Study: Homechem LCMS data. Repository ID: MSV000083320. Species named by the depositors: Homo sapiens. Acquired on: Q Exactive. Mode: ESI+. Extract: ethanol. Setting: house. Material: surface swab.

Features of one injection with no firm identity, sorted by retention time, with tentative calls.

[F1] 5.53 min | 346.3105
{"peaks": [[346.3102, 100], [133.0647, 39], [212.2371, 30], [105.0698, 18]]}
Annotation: Likely formula C23H40NO ([M]+, ion C23H40NO+).
Structure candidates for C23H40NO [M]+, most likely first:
  CCCCCCCCCCCC[N+](C)(C)Cc1ccc(C(C)=O)cc1 (in silico), p=0.18
  something else, p=0.82
Fragment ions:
  105.0698 C8H9+
  133.0647 C9H9O+
  212.2371 C14H30N+
  346.3102 C23H40NO+ (precursor)

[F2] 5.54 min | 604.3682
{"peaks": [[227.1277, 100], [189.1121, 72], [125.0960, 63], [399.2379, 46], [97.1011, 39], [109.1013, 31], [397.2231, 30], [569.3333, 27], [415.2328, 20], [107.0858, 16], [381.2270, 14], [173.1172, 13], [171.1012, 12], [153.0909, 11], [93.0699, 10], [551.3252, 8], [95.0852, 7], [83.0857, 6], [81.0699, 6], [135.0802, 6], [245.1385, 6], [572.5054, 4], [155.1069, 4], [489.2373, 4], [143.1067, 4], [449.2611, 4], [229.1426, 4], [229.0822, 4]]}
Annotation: Ion formula probably C30H54NO11+.
Fragment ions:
  81.0699 C6H9+
  83.0857 C6H11+
  93.0699 C7H9+
  95.0852 C7H11+
  97.1011 C7H13+
  107.0858 C8H11+
  109.1013 C8H13+
  125.0960 C8H13O+
  135.0802 C9H11O+
  143.1067 C8H15O2+
  153.0909 C9H13O2+
  155.1069 C9H15O2+
  171.1012 C9H15O3+
  173.1172 C9H17O3+
  189.1121 C9H17O4+
  227.1277 C12H19O4+
  229.1426 C12H21O4+
  245.1385 C12H21O5+
  381.2270 C21H33O6+
  397.2231 C21H33O7+
  399.2379 C21H35O7+
  415.2328 C21H35O8+
  569.3333 C30H49O10+ (H2O + NH3 lost)

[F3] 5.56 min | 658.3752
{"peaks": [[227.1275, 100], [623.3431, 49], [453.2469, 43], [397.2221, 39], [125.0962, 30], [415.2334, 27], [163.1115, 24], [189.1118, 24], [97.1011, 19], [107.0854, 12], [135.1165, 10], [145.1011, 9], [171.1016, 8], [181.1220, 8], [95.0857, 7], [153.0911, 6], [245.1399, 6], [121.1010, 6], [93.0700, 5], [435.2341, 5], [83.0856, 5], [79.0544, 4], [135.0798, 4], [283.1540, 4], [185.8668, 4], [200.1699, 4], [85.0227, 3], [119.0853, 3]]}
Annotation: By mass alone: 171.1016 C9H15O3+, 163.1115 C11H15O+, 153.0911 C9H13O2+, 145.1011 C11H13+, 135.1165 C10H15+, 125.0962 C8H13O+, 121.1010 C9H13+, 107.0854 C8H11+, 97.1011 C7H13+, 95.0857 C7H11+, 93.0700 C7H9+. No confident formula. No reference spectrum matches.

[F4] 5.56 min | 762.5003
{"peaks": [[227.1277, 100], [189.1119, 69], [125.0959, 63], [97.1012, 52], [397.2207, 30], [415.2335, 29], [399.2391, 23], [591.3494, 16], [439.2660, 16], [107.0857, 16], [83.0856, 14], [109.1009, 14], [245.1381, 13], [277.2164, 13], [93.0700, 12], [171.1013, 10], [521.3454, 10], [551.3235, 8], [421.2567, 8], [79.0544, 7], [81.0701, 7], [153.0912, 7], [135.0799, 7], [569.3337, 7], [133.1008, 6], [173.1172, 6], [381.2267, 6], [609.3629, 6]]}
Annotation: Likely formula C39H68O13 ([M+NH4]+, ion C39H72NO13+).
Fragment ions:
  79.0544 C6H7+
  81.0701 C6H9+
  83.0856 C6H11+
  93.0700 C7H9+
  97.1012 C7H13+
  107.0857 C8H11+
  109.1009 C8H13+
  125.0959 C8H13O+
  133.1008 C10H13+
  135.0799 C9H11O+
  153.0912 C9H13O2+
  171.1013 C9H15O3+
  173.1172 C9H17O3+
  189.1119 C9H17O4+
  227.1277 C12H19O4+
  245.1381 C12H21O5+
  277.2164 C18H29O2+
  381.2267 C21H33O6+
  397.2207 C21H33O7+
  399.2391 C21H35O7+
  415.2335 C21H35O8+

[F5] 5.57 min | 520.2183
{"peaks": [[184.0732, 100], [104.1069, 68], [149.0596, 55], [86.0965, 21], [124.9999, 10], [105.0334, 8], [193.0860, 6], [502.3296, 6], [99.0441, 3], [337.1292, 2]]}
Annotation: Candidate ion formulas, none certain: C26H34NO10+ (score 0.78, explains 86%). If C26H34NO10+: main product ions: 193.0860 C11H13O3+, 149.0596 C9H9O2+, 105.0334 C7H5O+. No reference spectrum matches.

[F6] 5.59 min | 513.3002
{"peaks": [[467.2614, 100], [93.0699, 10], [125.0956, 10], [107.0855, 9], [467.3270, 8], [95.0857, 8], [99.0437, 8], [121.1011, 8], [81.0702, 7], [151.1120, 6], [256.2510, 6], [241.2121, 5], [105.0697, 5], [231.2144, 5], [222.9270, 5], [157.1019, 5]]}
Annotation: By mass alone: 151.1120 C10H15O+, 121.1011 C9H13+, 107.0855 C8H11+, 105.0697 C8H9+, 99.0437 C5H7O2+, 95.0857 C7H11+, 93.0699 C7H9+, 81.0702 C6H9+. No confident formula. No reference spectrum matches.

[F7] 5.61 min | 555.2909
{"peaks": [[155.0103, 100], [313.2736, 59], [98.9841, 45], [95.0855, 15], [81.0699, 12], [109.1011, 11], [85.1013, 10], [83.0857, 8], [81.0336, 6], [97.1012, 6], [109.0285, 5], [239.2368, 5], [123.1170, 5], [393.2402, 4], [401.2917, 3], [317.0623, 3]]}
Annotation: Likely the lipid LPI 16:0 (C25H49O12P, [M+H-H2O]+).
Fragment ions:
  81.0336 C5H5O+
  81.0699 C6H9+
  83.0857 C6H11+
  85.1013 C6H13+
  95.0855 C7H11+
  97.1012 C7H13+
  98.9841 H4O4P+
  109.0285 C6H5O2+
  109.1011 C8H13+
  123.1170 C9H15+
  155.0103 C3H8O5P+
  239.2368 C16H31O+
  313.2736 C19H37O3+

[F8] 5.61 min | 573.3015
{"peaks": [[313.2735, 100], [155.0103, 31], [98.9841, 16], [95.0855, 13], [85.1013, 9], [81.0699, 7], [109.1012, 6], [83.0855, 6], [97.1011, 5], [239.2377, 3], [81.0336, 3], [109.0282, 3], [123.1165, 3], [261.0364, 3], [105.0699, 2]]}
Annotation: By mass alone: 109.1012 C8H13+, 97.1011 C7H13+, 95.0855 C7H11+, 85.1013 C6H13+, 83.0855 C6H11+, 81.0699 C6H9+. Candidate ion formulas, none certain: C25H50O12P+ (score 0.20, explains 90%). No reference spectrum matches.
